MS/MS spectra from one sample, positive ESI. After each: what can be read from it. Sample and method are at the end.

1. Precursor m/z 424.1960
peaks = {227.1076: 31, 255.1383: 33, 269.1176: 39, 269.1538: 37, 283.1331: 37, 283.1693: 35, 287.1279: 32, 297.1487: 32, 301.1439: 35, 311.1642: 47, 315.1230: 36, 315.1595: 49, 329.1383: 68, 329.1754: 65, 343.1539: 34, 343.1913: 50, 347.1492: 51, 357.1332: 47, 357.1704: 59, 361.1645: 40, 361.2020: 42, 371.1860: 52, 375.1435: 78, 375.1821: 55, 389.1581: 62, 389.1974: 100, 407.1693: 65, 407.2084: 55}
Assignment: Likely formula C21H26O8 ([M+NH4]+, ion C21H30NO8+). Eluted at 468 s.
Peak formulas, by exact mass: 407.1693 C21H27O8+ (NH3 lost); 375.1435 C20H23O7+ (CH7NO lost); 361.1645 C20H25O6+ (CH5NO2 lost); 357.1332 C20H21O6+ (CH9NO2 lost); 347.1492 C19H23O6+ (C2H7NO2 lost); 343.1539 C20H23O5+ (CH7NO3 lost); 329.1754 C20H25O4+ (CH5NO4 lost); 329.1383 C19H21O5+ (C2H9NO3 lost); 315.1595 C19H23O4+; 315.1230 C18H19O5+; 311.1642 C20H23O3+; 301.1439 C18H21O4+; 297.1487 C19H21O3+; 287.1279 C17H19O4+; 283.1693 C19H23O2+; 283.1331 C18H19O3+; 269.1538 C18H21O2+; 255.1383 C17H19O2+; 227.1076 C15H15O2+

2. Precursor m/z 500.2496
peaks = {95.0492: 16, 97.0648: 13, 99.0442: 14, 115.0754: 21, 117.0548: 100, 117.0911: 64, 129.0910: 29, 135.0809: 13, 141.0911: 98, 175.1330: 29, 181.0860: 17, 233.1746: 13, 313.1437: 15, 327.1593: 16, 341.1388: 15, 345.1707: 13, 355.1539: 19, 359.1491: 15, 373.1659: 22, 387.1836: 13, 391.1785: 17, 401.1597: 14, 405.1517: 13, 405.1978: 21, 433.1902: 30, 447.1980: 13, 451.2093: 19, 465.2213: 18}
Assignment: Best ion formula, uncertain: C24H38NO10+. Another ion of the same compound would help confirm this. Eluted at 464 s.
Peak formulas, by exact mass: 401.1597 C22H25O7+ (C2H13NO3 lost); 373.1659 C21H25O6+; 355.1539 C21H23O5+; 233.1746 C12H25O4+; 181.0860 C10H13O3+; 175.1330 C9H19O3+; 141.0911 C8H13O2+; 135.0809 C9H11O+; 129.0910 C7H13O2+; 117.0911 C6H13O2+; 117.0548 C5H9O3+; 115.0754 C6H11O2+; 99.0442 C5H7O2+; 97.0648 C6H9O+; 95.0492 C6H7O+

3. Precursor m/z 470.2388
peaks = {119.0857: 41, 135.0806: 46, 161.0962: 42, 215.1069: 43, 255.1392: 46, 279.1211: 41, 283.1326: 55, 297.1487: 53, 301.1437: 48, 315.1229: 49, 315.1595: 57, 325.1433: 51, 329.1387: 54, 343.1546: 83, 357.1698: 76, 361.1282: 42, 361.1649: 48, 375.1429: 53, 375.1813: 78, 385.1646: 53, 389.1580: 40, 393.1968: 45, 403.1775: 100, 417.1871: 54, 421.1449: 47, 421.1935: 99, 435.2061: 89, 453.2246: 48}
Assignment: Likely formula C23H32O9 ([M+NH4]+, ion C23H36NO9+). Eluted at 465 s.

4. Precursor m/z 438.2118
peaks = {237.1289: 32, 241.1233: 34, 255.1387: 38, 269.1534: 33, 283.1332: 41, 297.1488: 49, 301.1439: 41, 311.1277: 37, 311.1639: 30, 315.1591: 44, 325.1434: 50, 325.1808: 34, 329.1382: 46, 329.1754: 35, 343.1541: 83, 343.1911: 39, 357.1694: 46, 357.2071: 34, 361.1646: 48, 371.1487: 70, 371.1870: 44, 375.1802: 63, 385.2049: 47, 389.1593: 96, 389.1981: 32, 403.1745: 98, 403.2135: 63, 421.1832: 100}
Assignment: Likely formula C22H28O8 ([M+NH4]+, ion C22H32NO8+). Class: Prenol lipids. Eluted at 471 s.
Peak formulas, by exact mass: 403.1745 C22H27O7+ (H2O + NH3 lost); 389.1593 C21H25O7+ (CH7NO lost); 375.1802 C21H27O6+ (CH5NO2 lost); 371.1487 C21H23O6+ (CH9NO2 lost); 361.1646 C20H25O6+ (C2H7NO2 lost); 357.1694 C21H25O5+ (CH7NO3 lost); 343.1911 C21H27O4+ (CH5NO4 lost); 343.1541 C20H23O5+ (C2H9NO3 lost); 329.1754 C20H25O4+; 329.1382 C19H21O5+; 325.1808 C21H25O3+; 325.1434 C20H21O4+; 315.1591 C19H23O4+; 311.1639 C20H23O3+; 311.1277 C19H19O4+; 301.1439 C18H21O4+; 297.1488 C19H21O3+; 269.1534 C18H21O2+; 255.1387 C17H19O2+; 241.1233 C16H17O2+

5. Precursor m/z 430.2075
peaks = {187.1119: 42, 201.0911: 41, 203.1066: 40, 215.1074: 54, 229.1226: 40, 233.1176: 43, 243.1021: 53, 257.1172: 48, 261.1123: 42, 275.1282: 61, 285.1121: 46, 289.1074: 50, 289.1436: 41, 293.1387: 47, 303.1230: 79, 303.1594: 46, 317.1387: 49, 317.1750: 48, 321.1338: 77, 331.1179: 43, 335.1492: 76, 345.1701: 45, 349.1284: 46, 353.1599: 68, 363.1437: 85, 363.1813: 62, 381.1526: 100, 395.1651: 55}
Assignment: Likely formula C20H28O9 ([M+NH4]+, ion C20H32NO9+). Eluted at 466 s.
Peak formulas, by exact mass: 363.1437 C19H23O7+ (CH9NO2 lost); 353.1599 C18H25O7+ (C2H7NO2 lost); 349.1284 C18H21O7+ (C2H11NO2 lost); 335.1492 C18H23O6+ (C2H9NO3 lost); 331.1179 C18H19O6+ (C2H13NO3 lost); 321.1338 C17H21O6+; 317.1750 C19H25O4+; 317.1387 C18H21O5+; 303.1594 C18H23O4+; 303.1230 C17H19O5+; 293.1387 C16H21O5+; 289.1436 C17H21O4+; 285.1121 C17H17O4+; 233.1176 C14H17O3+; 229.1226 C15H17O2+; 215.1074 C14H15O2+; 203.1066 C13H15O2+; 201.0911 C13H13O2+; 187.1119 C13H15O+

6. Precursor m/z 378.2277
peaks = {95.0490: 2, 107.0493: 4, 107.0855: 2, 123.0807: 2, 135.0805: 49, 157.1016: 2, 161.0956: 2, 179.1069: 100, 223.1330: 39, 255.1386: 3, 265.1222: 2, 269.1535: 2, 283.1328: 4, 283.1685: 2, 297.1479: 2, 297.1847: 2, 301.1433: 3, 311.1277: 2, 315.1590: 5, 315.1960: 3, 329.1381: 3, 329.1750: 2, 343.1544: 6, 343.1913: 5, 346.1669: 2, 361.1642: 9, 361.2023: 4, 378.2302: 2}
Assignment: Tentatively CC(C)(c1ccc(OCCO)cc1)c1ccc(OCCOCCO)cc1 or a related isomer (C21H28O5, [M+NH4]+). Class: Benzene and substituted derivatives. Eluted at 483 s.
Chance of each structure for C21H28O5 [M+NH4]+: CC(C)(c1ccc(OCCO)cc1)c1ccc(OCCOCCO)cc1 (0.24); none of these (0.76)
Peak formulas, by exact mass: 378.2302 C21H32NO5+ (precursor); 361.2023 C21H29O5+ (NH3 lost); 343.1913 C21H27O4+ (H2O + NH3 lost); 315.1590 C19H23O4+ (C2H9NO lost); 223.1330 C13H19O3+; 179.1069 C11H15O2+; 135.0805 C9H11O+

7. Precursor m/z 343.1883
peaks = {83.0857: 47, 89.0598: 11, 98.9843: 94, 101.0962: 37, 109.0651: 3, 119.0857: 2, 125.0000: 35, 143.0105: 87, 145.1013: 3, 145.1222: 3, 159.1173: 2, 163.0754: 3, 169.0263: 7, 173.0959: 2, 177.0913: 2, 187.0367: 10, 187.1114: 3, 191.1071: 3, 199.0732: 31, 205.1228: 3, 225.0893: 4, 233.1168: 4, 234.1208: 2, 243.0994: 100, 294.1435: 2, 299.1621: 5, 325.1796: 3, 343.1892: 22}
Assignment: Tentatively bis(2-butoxyethyl) 2-hydroxyethyl phosphate, CCCCOCCOP(=O)(OCCO)OCCOCCCC (C14H31O7P, [M+H]+). Class: Organic phosphoric acids and derivatives. Eluted at 484 s.
Chance of each structure for C14H31O7P [M+H]+: bis(2-butoxyethyl) 2-hydroxyethyl phosphate, CCCCOCCOP(=O)(OCCO)OCCOCCCC (0.63); CCCCOCCOCCOP(=O)(O)OCCOCCCC (in silico) (0.05); none of these (0.32)
Peak formulas, by exact mass: 343.1892 C14H32O7P+ (precursor); 299.1621 C12H28O6P+ (C2H4O lost); 243.0994 C8H20O6P+; 225.0893 C8H18O5P+; 199.0732 C6H16O5P+; 187.0367 C4H12O6P+; 169.0263 C4H10O5P+; 143.0105 C2H8O5P+; 125.0000 C2H6O4P+; 101.0962 C6H13O+; 98.9843 H4O4P+; 89.0598 C4H9O2+; 83.0857 C6H11+

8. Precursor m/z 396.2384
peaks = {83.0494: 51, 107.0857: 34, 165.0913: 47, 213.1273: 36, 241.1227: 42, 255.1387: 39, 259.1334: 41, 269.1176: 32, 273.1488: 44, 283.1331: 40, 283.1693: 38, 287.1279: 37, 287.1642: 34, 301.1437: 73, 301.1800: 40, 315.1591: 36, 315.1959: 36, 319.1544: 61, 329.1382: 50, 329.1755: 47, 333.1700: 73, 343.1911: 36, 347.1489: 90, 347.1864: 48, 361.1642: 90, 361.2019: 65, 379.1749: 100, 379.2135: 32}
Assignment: Likely formula C21H30O6 ([M+NH4]+, ion C21H34NO6+). Eluted at 487 s.
Peak formulas, by exact mass: 361.2019 C21H29O5+ (H2O + NH3 lost); 347.1864 C20H27O5+ (CH7NO lost); 343.1911 C21H27O4+ (2 H2O + NH3 lost); 333.1700 C19H25O5+ (C2H9NO lost); 329.1755 C20H25O4+ (CH9NO2 lost); 319.1544 C18H23O5+ (C3H11NO lost); 315.1959 C20H27O3+ (CH7NO3 lost); 315.1591 C19H23O4+ (C2H11NO2 lost); 301.1800 C19H25O3+ (C2H9NO3 lost); 301.1437 C18H21O4+ (C3H13NO2 lost); 287.1642 C18H23O3+; 283.1693 C19H23O2+; 283.1331 C18H19O3+; 213.1273 C15H17O+; 165.0913 C10H13O2+; 107.0857 C8H11+; 83.0494 C5H7O+

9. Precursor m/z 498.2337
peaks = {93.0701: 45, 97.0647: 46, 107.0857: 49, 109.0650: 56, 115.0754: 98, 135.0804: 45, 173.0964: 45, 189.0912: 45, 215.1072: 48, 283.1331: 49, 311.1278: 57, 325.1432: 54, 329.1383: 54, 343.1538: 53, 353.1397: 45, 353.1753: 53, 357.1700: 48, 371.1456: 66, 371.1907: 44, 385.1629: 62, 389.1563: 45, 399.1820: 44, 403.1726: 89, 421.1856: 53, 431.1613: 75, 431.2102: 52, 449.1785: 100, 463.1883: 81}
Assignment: Likely formula C24H32O10 ([M+NH4]+, ion C24H36NO10+). This scan alone may not settle the call. Eluted at 481 s.
Peak formulas, by exact mass: 421.1856 C22H29O8+ (C2H7NO2 lost); 399.1820 C23H27O6+ (CH9NO4 lost); 371.1907 C15H31O10+; 357.1700 C21H25O5+; 353.1753 C22H25O4+; 353.1397 C21H21O5+; 215.1072 C14H15O2+; 189.0912 C12H13O2+; 173.0964 C12H13O+; 135.0804 C9H11O+; 115.0754 C6H11O2+; 109.0650 C7H9O+; 107.0857 C8H11+; 97.0647 C6H9O+; 93.0701 C7H9+

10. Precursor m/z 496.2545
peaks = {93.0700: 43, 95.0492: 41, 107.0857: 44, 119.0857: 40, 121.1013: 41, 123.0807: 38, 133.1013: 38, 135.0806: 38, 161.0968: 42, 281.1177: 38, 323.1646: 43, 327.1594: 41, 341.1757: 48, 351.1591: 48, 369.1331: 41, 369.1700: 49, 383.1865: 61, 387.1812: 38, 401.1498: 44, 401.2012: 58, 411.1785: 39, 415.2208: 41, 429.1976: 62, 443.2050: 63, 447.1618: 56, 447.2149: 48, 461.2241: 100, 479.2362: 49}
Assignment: The ion is C25H38NO9+. Eluted at 467 s.
Peak formulas, by exact mass: 415.2208 C20H33NO8+•; 387.1812 C22H27O6+; 383.1865 C23H27O5+; 369.1700 C22H25O5+; 351.1591 C22H23O4+; 161.0968 C11H13O+; 135.0806 C9H11O+; 133.1013 C10H13+; 123.0807 C8H11O+; 121.1013 C9H13+; 119.0857 C9H11+; 107.0857 C8H11+; 95.0492 C6H7O+; 93.0700 C7H9+

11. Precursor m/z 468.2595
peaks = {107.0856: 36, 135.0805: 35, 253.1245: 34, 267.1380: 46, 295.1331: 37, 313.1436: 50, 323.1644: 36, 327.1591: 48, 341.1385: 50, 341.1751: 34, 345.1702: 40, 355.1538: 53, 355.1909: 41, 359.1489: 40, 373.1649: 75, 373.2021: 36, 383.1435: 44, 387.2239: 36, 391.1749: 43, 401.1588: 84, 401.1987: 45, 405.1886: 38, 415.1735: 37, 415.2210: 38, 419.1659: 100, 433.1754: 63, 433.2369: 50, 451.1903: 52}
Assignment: The ion is C24H38NO8+. Much of the strong signal is not assigned to this ion. Eluted at 472 s.

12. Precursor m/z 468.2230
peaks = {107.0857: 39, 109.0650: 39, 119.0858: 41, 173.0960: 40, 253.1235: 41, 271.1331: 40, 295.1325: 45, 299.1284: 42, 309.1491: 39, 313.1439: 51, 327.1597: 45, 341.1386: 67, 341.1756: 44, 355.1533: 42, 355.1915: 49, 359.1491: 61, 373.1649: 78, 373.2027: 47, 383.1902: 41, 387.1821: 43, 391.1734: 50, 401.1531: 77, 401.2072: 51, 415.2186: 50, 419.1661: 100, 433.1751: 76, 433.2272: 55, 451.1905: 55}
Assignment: Likely formula C23H30O9 ([M+NH4]+, ion C23H34NO9+). Eluted at 485 s.
Peak formulas, by exact mass: 373.1649 C21H25O6+ (C2H9NO3 lost); 359.1491 C20H23O6+; 355.1915 C22H27O4+; 355.1533 C21H23O5+; 341.1756 C21H25O4+; 341.1386 C20H21O5+; 327.1597 C20H23O4+; 309.1491 C20H21O3+; 271.1331 C17H19O3+; 253.1235 C17H17O2+; 173.0960 C12H13O+; 119.0858 C9H11+; 109.0650 C7H9O+; 107.0857 C8H11+

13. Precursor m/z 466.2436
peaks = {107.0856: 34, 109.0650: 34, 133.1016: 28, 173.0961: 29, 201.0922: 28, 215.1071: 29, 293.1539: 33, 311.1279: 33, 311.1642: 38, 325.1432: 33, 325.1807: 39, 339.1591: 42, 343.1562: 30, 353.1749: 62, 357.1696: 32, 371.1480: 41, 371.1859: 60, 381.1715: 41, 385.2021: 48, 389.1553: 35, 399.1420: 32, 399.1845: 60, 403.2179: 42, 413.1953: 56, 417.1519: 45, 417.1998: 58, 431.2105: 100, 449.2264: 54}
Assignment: The ion is C24H36NO8+. Eluted at 465 s.
Peak formulas, by exact mass: 413.1953 C24H29O6+ (2 H2O + NH3 lost); 385.2021 C23H29O5+ (CH7NO3 lost); 371.1859 C22H27O5+ (C2H9NO3 lost); 371.1480 C21H23O6+ (C3H13NO2 lost); 357.1696 C21H25O5+; 353.1749 C22H25O4+; 339.1591 C21H23O4+; 325.1807 C21H25O3+; 215.1071 C14H15O2+; 173.0961 C12H13O+; 133.1016 C10H13+; 109.0650 C7H9O+; 107.0856 C8H11+

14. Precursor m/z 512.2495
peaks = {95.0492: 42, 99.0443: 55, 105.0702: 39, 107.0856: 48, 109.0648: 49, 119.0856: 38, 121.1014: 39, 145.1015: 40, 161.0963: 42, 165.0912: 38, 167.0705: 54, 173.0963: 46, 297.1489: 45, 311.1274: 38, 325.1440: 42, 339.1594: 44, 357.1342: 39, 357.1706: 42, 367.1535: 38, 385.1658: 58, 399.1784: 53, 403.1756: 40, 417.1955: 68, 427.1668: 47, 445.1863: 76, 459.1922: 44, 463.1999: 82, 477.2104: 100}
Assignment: The ion is C25H38NO10+. Eluted at 463 s.
Peak formulas, by exact mass: 445.1863 C24H29O8+ (CH9NO2 lost); 403.1756 C22H27O7+; 385.1658 C22H25O6+; 367.1535 C22H23O5+; 173.0963 C12H13O+; 167.0705 C9H11O3+; 165.0912 C10H13O2+; 161.0963 C11H13O+; 145.1015 C11H13+; 121.1014 C9H13+; 119.0856 C9H11+; 109.0648 C7H9O+; 107.0856 C8H11+; 105.0702 C8H9+; 99.0443 C5H7O2+; 95.0492 C6H7O+

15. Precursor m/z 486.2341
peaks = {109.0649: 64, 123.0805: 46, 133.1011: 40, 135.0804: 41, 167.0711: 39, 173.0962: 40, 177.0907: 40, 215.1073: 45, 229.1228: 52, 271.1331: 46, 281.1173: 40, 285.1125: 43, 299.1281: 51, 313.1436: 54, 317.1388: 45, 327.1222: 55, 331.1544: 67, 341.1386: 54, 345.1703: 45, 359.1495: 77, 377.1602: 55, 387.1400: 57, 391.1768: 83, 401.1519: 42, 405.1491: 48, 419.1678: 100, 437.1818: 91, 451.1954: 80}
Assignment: The ion is C23H36NO10+. Eluted at 469 s.
Peak formulas, by exact mass: 451.1954 C23H31O9+ (H2O + NH3 lost); 437.1818 C22H29O9+ (CH7NO lost); 391.1768 C21H27O7+ (C2H9NO3 lost); 377.1602 C20H25O7+; 359.1495 C20H23O6+; 345.1703 C20H25O5+; 341.1386 C20H21O5+; 229.1228 C15H17O2+; 215.1073 C14H15O2+; 177.0907 C11H13O2+; 173.0962 C12H13O+; 167.0711 C9H11O3+; 135.0804 C9H11O+; 133.1011 C10H13+; 123.0805 C8H11O+; 109.0649 C7H9O+

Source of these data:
Source given for the study: Ocean Environmental Samples
Acquired on: Q Exactive
This injection: method: Q Exactive
Title: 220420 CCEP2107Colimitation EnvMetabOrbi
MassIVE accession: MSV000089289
